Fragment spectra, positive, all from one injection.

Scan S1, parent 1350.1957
- 95.086=63 [C7H11+]
- 109.102=64 [C8H13+]
- 135.117=111 [C10H15+]
- 147.117=177 [C11H15+]
- 149.133=60 [C11H17+]
- 161.133=166 [C12H17+]
- 175.149=99 [C13H19+]
- 189.165=47 [C14H21+]
- 215.180=47 [C16H23+]
- 233.227=47 [C17H29+]
- 243.211=77 [C18H27+]
- 259.243=47 [C19H31+]
- 287.274=48 [C21H35+]
- 369.353=999 [C27H45+]
- 370.355=57
- 698.588=43
- 699.609=84
Result: Probably CE 20:3, C47H78O2, as [2M+H]+. This ion alone may not settle the call. Confidence 0.81. The spectrum may be mixed. Retention 21.8 min. CE 27.5.

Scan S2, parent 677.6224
- 71.086=133 [C5H11+]
- 81.070=182 [C6H9+]
- 83.086=125 [C6H11+]
- 85.101=90 [C6H13+]
- 95.086=231 [C7H11+]
- 97.102=127 [C7H13+]
- 109.102=219 [C8H13+]
- 110.105=80
- 121.102=128 [C9H13+]
- 123.117=127 [C9H15+]
- 133.101=82 [C10H13+]
- 135.117=304 [C10H15+]
- 136.121=147
- 147.117=363 [C11H15+]
- 148.121=202
- 149.133=155 [C11H17+]
- 161.133=325 [C12H17+]
- 162.136=212
- 175.149=163 [C13H19+]
- 176.152=108
- 189.164=87 [C14H21+]
- 215.179=88 [C16H23+]
- 216.183=95
- 243.212=106 [C18H27+]
- 244.215=115
- 369.353=387 [C27H45+]
- 370.356=999
- 371.359=700
Result: Ion formula probably C47H81O2+. Confidence 0.69. The spectrum may be mixed. Retention 21.8 min. CE 27.5.

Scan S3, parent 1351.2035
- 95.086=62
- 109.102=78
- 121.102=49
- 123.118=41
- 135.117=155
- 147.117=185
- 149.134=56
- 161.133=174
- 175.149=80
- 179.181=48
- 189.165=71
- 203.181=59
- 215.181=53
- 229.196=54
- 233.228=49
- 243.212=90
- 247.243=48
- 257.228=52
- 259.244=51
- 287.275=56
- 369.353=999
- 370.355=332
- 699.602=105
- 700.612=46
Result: Small ions: 149.134 C11H17+, 147.117 C11H15+, 135.117 C10H15+, 109.102 C8H13+, 95.086 C7H11+. The spectrum may be mixed. Retention 21.8 min. CE 27.5.

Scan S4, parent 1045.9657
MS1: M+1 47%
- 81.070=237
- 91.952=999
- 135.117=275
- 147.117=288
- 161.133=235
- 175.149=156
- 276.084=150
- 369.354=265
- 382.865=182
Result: Small ions: 161.133 C12H17+, 147.117 C11H15+, 135.117 C10H15+, 81.070 C6H9+. Retention 21.8 min. CE 27.5.

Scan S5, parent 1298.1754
- 91.954=172
- 95.086=52 [C7H11+]
- 109.102=49 [C8H13+]
- 111.118=53 [C8H15+]
- 133.102=50 [C10H13+]
- 135.117=147 [C10H15+]
- 139.161=46
- 147.118=188 [C11H15+]
- 161.133=168 [C12H17+]
- 175.149=74 [C13H19+]
- 215.182=48 [C16H23+]
- 243.212=91 [C18H27+]
- 257.227=60 [C19H29+]
- 259.243=70 [C19H31+]
- 287.272=58 [C21H35+]
- 305.247=85 [C20H33O2+]
- 369.352=999 [C27H45+]
- 370.356=54
- 517.572=57 [C37H73+]
- 652.650=59
- 656.440=62
- 673.589=130
- 1142.662=63
Result: A weak lead: CE 18:2, C45H76O2, [2M+H]+. This ion alone may not settle the call. Confidence 0.50. The spectrum may be mixed. Retention 21.8 min. CE 27.5.

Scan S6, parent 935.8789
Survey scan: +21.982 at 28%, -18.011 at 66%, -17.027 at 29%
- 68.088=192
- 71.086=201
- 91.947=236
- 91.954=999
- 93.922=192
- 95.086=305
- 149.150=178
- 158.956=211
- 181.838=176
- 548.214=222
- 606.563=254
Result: Ion formula probably C58H115N2O6+. This ion alone may not settle the call. Much of the strong signal is not assigned to this ion. Retention 21.8 min. CE 27.5.

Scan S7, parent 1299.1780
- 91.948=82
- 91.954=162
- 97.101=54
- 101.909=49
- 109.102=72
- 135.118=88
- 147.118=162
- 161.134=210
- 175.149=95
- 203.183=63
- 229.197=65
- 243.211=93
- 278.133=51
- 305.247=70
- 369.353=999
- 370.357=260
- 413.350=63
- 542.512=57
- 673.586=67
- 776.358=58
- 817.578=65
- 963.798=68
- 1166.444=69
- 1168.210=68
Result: Small ions: 161.134 C12H17+, 147.118 C11H15+, 135.118 C10H15+, 109.102 C8H13+, 97.101 C7H13+. The spectrum may be mixed. Retention 21.8 min. CE 27.5.

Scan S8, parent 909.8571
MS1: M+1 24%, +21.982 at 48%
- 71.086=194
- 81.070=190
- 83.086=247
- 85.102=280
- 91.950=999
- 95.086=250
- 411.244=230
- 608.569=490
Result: Ion formula probably C56H113N2O6+. This ion alone may not settle the call. Retention 21.8 min. CE 27.5.

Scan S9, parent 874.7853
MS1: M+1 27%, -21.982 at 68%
- 67.055=153 [C5H7+]
- 71.086=315 [C5H11+]
- 81.070=136 [C6H9+]
- 83.086=176 [C6H11+]
- 85.102=150 [C6H13+]
- 91.952=999
- 95.086=321 [C7H11+]
- 97.101=315 [C7H13+]
- 469.338=169
- 575.502=387 [C37H67O4+]
Result: Ion formula probably C55H104NO6+. Confidence 0.72. Retention 21.8 min. CE 27.5.

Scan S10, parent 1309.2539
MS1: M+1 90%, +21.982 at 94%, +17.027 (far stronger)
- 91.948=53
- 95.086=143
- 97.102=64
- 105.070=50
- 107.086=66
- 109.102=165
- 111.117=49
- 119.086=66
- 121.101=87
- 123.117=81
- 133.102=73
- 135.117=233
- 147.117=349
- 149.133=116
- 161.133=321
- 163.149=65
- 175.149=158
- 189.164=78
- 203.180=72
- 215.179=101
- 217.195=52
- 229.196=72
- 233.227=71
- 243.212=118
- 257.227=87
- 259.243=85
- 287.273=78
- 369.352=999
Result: Small ions: 163.149 C12H19+, 161.133 C12H17+, 149.133 C11H17+, 147.117 C11H15+, 135.117 C10H15+, 133.102 C10H13+, 123.117 C9H15+, 121.101 C9H13+, 119.086 C9H11+, 109.102 C8H13+, 105.070 C8H9+, 97.102 C7H13+, 95.086 C7H11+. Retention 21.9 min. CE 27.5.

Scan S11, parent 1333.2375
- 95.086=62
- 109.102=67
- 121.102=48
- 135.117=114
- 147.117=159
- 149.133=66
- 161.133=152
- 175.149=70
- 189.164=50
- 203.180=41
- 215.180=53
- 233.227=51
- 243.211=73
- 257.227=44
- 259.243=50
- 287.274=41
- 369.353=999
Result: Small ions: 161.133 C12H17+, 149.133 C11H17+, 147.117 C11H15+, 135.117 C10H15+, 109.102 C8H13+, 95.086 C7H11+. The spectrum may be mixed. Retention 21.9 min. CE 27.5.

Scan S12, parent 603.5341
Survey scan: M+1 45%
- 67.055=293 [C5H7+]
- 69.070=380 [C5H9+]
- 76.905=245
- 81.070=378 [C6H9+]
- 83.086=663 [C6H11+]
- 91.948=593
- 91.954=999
- 95.086=617 [C7H11+]
- 97.102=488 [C7H13+]
- 121.102=313 [C9H13+]
- 176.114=232
- 190.822=263
- 445.223=235
- 603.532=389 [C39H71O4+ precursor]
Result: Ion formula probably C39H71O4+. Confidence 0.64. Retention 21.9 min. CE 27.5.

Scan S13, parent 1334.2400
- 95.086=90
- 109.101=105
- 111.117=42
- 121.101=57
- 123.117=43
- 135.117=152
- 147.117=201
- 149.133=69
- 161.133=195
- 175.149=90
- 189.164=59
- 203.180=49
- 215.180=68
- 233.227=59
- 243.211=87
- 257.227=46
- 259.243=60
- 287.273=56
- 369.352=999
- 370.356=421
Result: Small ions: 161.133 C12H17+, 149.133 C11H17+, 147.117 C11H15+, 135.117 C10H15+, 109.101 C8H13+, 95.086 C7H11+. The spectrum may be mixed. Retention 21.9 min. CE 27.5.

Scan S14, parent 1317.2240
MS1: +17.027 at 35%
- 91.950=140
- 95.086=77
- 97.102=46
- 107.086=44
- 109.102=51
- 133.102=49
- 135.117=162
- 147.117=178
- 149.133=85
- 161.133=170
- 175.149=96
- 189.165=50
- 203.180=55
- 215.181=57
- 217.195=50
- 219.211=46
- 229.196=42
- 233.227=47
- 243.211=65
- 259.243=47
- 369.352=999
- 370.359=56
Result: Small ions: 149.133 C11H17+, 147.117 C11H15+, 135.117 C10H15+, 109.102 C8H13+, 95.086 C7H11+. Retention 21.9 min. CE 27.5.

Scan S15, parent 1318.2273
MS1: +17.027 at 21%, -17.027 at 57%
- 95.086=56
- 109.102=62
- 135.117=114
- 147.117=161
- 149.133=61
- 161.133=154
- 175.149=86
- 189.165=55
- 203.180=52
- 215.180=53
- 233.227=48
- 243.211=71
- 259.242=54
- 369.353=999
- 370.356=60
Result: Small ions: 161.133 C12H17+, 149.133 C11H17+, 147.117 C11H15+, 135.117 C10H15+, 109.102 C8H13+, 95.086 C7H11+. Retention 21.9 min. CE 27.5.

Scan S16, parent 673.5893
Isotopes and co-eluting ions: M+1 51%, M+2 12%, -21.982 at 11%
- 81.070=55 [C6H9+]
- 91.949=233
- 91.956=82
- 95.086=60 [C7H11+]
- 97.102=47 [C7H13+]
- 107.086=50 [C8H11+]
- 109.102=76 [C8H13+]
- 123.117=45 [C9H15+]
- 135.117=43 [C10H15+]
- 147.117=96 [C11H15+]
- 149.133=70 [C11H17+]
- 153.122=46
- 161.133=117 [C12H17+]
- 279.036=44
- 305.246=999
- 369.354=213 [C27H45+]
- 465.732=52
- 522.681=44
- 673.591=612 [C45H78NaO2+ precursor]
Result: Likely formula C45H78O2 ([M+Na]+, ion C45H78NaO2+). Class: Steroids and steroid derivatives. Confidence 0.77. Retention 21.9 min. CE 27.5.

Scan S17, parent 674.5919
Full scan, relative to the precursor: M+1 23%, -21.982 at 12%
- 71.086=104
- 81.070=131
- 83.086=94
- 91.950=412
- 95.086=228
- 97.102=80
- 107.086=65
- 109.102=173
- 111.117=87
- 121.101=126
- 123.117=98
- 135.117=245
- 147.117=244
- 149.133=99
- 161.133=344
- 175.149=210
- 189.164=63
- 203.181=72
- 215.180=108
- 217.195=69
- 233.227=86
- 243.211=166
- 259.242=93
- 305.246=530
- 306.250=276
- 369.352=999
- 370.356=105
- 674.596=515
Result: Probably CE 18:1, C45H78O2, as [M+Na]+. The selected precursor is its M+1 isotope peak. Confidence 0.76. Retention 21.9 min. CE 27.5.

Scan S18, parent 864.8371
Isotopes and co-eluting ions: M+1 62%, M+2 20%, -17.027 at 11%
- 67.055=44 [C5H7+]
- 69.070=152 [C5H9+]
- 71.086=999 [C5H11+]
- 81.070=95 [C6H9+]
- 83.086=181 [C6H11+]
- 85.101=697 [C6H13+]
- 91.949=61
- 91.954=82
- 95.086=159 [C7H11+]
- 97.102=207 [C7H13+]
- 99.117=119 [C7H15+]
- 109.102=78 [C8H13+]
- 111.117=103 [C8H15+]
- 121.102=50 [C9H13+]
- 123.117=45 [C9H15+]
- 127.149=44 [C9H19+]
- 269.135=43
- 523.472=82 [C33H63O4+]
- 549.489=122
- 565.557=264 [C37H73O3+]
- 581.815=46
- 591.570=166 [C39H75O3+]
- 619.602=163 [C41H79O3+]
- 695.195=42
Result: Ion formula probably C55H110NO5+. Retention 21.9 min. CE 27.5.

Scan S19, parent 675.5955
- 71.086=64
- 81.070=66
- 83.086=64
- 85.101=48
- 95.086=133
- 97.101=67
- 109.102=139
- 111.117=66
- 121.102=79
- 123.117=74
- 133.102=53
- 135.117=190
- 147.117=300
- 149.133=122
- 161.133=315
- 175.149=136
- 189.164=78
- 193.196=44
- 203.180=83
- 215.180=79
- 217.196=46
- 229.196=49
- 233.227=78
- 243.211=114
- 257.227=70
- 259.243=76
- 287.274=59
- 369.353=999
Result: Probably CE 18:1, C45H78O2, as [M+Na]+. The selected precursor is its M+2 isotope peak. Confidence 0.72. The spectrum may be mixed. Retention 21.9 min. CE 27.5.

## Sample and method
Organism or sample type: Mus musculus
Acquired on: Thermo Q Exactive Orbitrap
Study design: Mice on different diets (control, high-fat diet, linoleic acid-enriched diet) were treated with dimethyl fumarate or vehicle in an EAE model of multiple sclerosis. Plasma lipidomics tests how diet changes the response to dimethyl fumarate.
This injection: treatment: vehicle; material: blood plasma; medium: linoleic acid-enriched diet; diet: LA; chromatography: Reversed phase; Thermo Acclaim C30 (150 x 2.1mm,3um)
Data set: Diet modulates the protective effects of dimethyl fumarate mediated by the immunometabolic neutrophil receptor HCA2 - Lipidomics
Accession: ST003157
